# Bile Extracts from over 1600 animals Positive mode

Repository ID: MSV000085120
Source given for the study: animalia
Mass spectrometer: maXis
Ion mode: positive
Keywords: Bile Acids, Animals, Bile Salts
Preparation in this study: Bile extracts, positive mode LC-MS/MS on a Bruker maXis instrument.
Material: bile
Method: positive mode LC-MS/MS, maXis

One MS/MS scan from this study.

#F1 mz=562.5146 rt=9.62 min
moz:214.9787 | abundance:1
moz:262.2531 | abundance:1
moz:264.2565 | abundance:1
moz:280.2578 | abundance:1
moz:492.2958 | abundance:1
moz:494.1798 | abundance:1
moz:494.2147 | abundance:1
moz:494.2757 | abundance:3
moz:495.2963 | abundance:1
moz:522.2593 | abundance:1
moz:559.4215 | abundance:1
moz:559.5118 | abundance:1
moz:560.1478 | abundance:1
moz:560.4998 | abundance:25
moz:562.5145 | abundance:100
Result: Best ion formula, uncertain: C36H68NO3+. A better scan would help confirm this.
